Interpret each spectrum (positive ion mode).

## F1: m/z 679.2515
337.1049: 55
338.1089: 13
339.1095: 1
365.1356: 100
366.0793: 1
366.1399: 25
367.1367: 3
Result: Tentative formulas, best first: C40H39O10+, score 0.12. It comes off at 469 s.

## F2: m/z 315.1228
77.0388: 2
105.0333: 33 C7H5O+
106.0365: 2
149.0141: 1
149.0598: 100 C9H9O2+
150.0632: 10
Result: [M+H]+ of C18H18O5; best candidate, uncertain: Diethylene glycol dibenzoate, O=C(OCCOCCOC(=O)c1ccccc1)c1ccccc1. It comes off at 290 s.
Candidates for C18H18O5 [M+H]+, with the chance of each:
- 0.56 Diethylene glycol dibenzoate, O=C(OCCOCCOC(=O)c1ccccc1)c1ccccc1
- 0.44 not listed

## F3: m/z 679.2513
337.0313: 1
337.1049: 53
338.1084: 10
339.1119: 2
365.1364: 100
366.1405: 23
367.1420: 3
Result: Tentative formulas, best first: C40H39O10+, score 0.17. It comes off at 503 s.

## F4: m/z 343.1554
105.0331: 100 C7H5O+
106.0363: 14
149.0610: 5 C9H9O2+
163.0756: 88 C10H11O2+
164.0782: 10
Result: [M+H]+ of C20H22O5; best candidate, uncertain: Di(propylene glycol) dibenzoate, CC(COCC(C)OC(=O)c1ccccc1)OC(=O)c1ccccc1. Class: Benzene and substituted derivatives. It comes off at 490 s.
Candidates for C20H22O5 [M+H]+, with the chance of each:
- 0.61 Di(propylene glycol) dibenzoate, CC(COCC(C)OC(=O)c1ccccc1)OC(=O)c1ccccc1
- 0.11 2-(2-benzoyloxypropoxy)propyl benzoate, CC(COC(=O)c1ccccc1)OCC(C)OC(=O)c1ccccc1
- 0.10 3-(3-benzoyloxypropoxy)propyl benzoate, O=C(OCCCOCCCOC(=O)c1ccccc1)c1ccccc1
- 0.09 2-(1-benzoyloxypropan-2-yloxy)propyl benzoate, CC(COC(=O)c1ccccc1)OC(C)COC(=O)c1ccccc1
- 0.09 not listed

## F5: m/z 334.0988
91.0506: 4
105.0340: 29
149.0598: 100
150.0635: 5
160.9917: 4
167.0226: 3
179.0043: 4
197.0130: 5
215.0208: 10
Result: Unassigned. It comes off at 459 s.

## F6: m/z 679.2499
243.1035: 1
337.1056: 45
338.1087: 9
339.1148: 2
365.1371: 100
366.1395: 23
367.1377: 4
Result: Tentative formulas, best first: C29H43O18+, score 0.10. It comes off at 328 s.

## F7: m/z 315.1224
105.0335: 38 C7H5O+
106.0361: 3
149.0592: 100 C9H9O2+
150.0635: 11
Result: [M+H]+ of C18H18O5; probably Diethylene glycol dibenzoate, O=C(OCCOCCOC(=O)c1ccccc1)c1ccccc1 or a near isomer. It comes off at 552 s.
Candidates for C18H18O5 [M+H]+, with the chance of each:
- 0.42 Diethylene glycol dibenzoate, O=C(OCCOCCOC(=O)c1ccccc1)c1ccccc1
- 0.58 not listed

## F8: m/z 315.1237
105.0336: 31 C7H5O+
106.0359: 3
149.0597: 100 C9H9O2+
150.0637: 11
Result: [M+H]+ of C18H18O5; probably Diethylene glycol dibenzoate, O=C(OCCOCCOC(=O)c1ccccc1)c1ccccc1 or a near isomer. It comes off at 489 s.
Candidates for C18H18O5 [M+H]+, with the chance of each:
- 0.42 Diethylene glycol dibenzoate, O=C(OCCOCCOC(=O)c1ccccc1)c1ccccc1
- 0.58 not listed

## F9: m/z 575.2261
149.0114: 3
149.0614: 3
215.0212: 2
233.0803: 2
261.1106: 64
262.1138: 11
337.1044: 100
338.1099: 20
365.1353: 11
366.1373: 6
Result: Ion formula probably C31H36NaO9+. It comes off at 278 s.

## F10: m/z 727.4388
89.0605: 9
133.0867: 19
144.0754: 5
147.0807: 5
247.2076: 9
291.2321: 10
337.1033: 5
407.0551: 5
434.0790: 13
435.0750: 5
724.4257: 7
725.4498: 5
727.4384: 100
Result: By mass alone: 144.0754 C5H10N3O2+, 89.0605 C4H9O2+. It comes off at 416 s.

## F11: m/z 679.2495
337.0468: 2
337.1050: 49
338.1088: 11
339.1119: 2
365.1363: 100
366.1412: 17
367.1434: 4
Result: Tentative formulas, best first: C29H43O18+, score 0.10. It comes off at 564 s.

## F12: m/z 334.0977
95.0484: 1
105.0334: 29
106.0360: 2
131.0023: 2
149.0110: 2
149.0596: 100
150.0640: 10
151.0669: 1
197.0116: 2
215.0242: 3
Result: No confident match or formula. It comes off at 282 s.

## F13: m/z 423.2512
134.9853: 13 C3H4O4P+
152.9949: 46 C3H6O5P+
162.9791: 43 C4H4O5P+
180.9896: 100 C4H6O6P+
181.9959: 6
199.0003: 20 C4H8O7P+
237.0499: 5 C8H14O6P+
311.1298: 6
Result: [M+H]+ of C20H39O7P; best candidate, uncertain: dibutyl 2-dibutoxyphosphorylbutanedioate, CCCCOC(=O)CC(C(=O)OCCCC)P(=O)(OCCCC)OCCCC. A better scan would help confirm this. It comes off at 448 s.
Candidates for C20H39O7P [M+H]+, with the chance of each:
- 0.58 dibutyl 2-dibutoxyphosphorylbutanedioate, CCCCOC(=O)CC(C(=O)OCCCC)P(=O)(OCCCC)OCCCC
- 0.42 not listed

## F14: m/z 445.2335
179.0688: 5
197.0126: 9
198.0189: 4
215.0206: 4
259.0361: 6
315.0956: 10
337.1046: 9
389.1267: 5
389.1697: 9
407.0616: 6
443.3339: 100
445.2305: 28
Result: Ion formula probably C20H39NaO7P+. Some main peaks are unassigned, so the spectrum may be mixed. It comes off at 450 s.

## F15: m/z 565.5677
281.2967: 16 C18H37N2+
282.2385: 5
282.2801: 88 C18H36NO+
283.2812: 20
299.3047: 27 C18H39N2O+
300.3130: 7
309.3239: 10 C20H41N2+
310.3114: 100 C20H40NO+
311.3141: 24
327.3382: 34 C20H43N2O+
337.1065: 14
565.5701: 12 C36H73N2O2+ precursor
Result: [M+H]+ of C36H72N2O2; probably N-[2-(hexadecanoylamino)ethyl]octadecanamide, CCCCCCCCCCCCCCCCCC(=O)NCCNC(=O)CCCCCCCCCCCCCCC or a near isomer. Class: Fatty Acyls. It comes off at 558 s.
Candidates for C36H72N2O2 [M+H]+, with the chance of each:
- 0.73 N-[2-(hexadecanoylamino)ethyl]octadecanamide, CCCCCCCCCCCCCCCCCC(=O)NCCNC(=O)CCCCCCCCCCCCCCC
- 0.27 not listed

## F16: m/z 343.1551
95.0473: 6
105.0335: 89 C7H5O+
106.0360: 8
149.0094: 5
149.0601: 8 C9H9O2+
163.0756: 100 C10H11O2+
164.0785: 7
215.0261: 8
341.2695: 13
Result: [M+H]+ of C20H22O5; best candidate, uncertain: Di(propylene glycol) dibenzoate, CC(COCC(C)OC(=O)c1ccccc1)OC(=O)c1ccccc1. Class: Benzene and substituted derivatives. It comes off at 442 s.
Candidates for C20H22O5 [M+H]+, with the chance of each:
- 0.60 Di(propylene glycol) dibenzoate, CC(COCC(C)OC(=O)c1ccccc1)OC(=O)c1ccccc1
- 0.11 2-(2-benzoyloxypropoxy)propyl benzoate, CC(COC(=O)c1ccccc1)OCC(C)OC(=O)c1ccccc1
- 0.10 3-(3-benzoyloxypropoxy)propyl benzoate, O=C(OCCCOCCCOC(=O)c1ccccc1)c1ccccc1
- 0.09 2-(1-benzoyloxypropan-2-yloxy)propyl benzoate, CC(COC(=O)c1ccccc1)OC(C)COC(=O)c1ccccc1
- 0.10 not listed

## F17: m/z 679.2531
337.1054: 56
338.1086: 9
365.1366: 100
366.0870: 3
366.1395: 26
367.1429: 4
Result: Tentative formulas, best first: C40H39O10+, score 0.15. It comes off at 596 s.

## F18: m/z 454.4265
71.0870: 5 C5H11+
138.1277: 63 C9H16N+
139.1297: 7
149.0589: 13
166.1226: 46 C10H16NO+
184.1329: 87 C10H18NO2+
185.1389: 5
268.3017: 20 C18H38N+
270.3156: 100 C18H40N+
271.3195: 22
408.4210: 31 C27H54NO+ loss of CH2O2
409.4271: 15
436.4185: 37 C28H54NO2+ loss of H2O
437.4178: 9
Result: [M+H]+ of C28H55NO3; a weak lead is 10-(octadecylamino)-10-oxodecanoic acid, CCCCCCCCCCCCCCCCCCNC(=O)CCCCCCCCC(=O)O or something close to it. Class: Fatty Acyls. It comes off at 552 s.
Candidates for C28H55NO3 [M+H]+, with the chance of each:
- 0.68 10-(octadecylamino)-10-oxodecanoic acid, CCCCCCCCCCCCCCCCCCNC(=O)CCCCCCCCC(=O)O
- 0.32 not listed

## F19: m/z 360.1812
105.0334: 69 C7H5O+
106.0364: 5
163.0752: 100 C10H11O2+
164.0791: 11
215.0201: 10
Result: [M+NH4]+ of C20H22O5; best candidate, uncertain: Di(propylene glycol) dibenzoate, CC(COCC(C)OC(=O)c1ccccc1)OC(=O)c1ccccc1. Class: Benzene and substituted derivatives. It comes off at 291 s.
Candidates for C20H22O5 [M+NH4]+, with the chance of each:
- 0.63 Di(propylene glycol) dibenzoate, CC(COCC(C)OC(=O)c1ccccc1)OC(=O)c1ccccc1
- 0.14 2-(2-benzoyloxypropoxy)propyl benzoate, CC(COC(=O)c1ccccc1)OCC(C)OC(=O)c1ccccc1
- 0.06 2-(1-benzoyloxypropan-2-yloxy)propyl benzoate, CC(COC(=O)c1ccccc1)OC(C)COC(=O)c1ccccc1
- 0.04 3-(3-benzoyloxypropoxy)propyl benzoate, O=C(OCCCOCCCOC(=O)c1ccccc1)c1ccccc1
- 0.13 not listed

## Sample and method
Sample origin: Homo sapiens
Acquired on: maXis
Preparation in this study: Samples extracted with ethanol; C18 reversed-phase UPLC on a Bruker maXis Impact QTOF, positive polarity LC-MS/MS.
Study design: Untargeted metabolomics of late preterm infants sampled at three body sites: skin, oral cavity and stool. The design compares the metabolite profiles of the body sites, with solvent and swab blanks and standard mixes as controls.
Material: feces
Clinical group: healthy late preterm infant
Method: C18 RP-UPLC maXis Impact positive mode
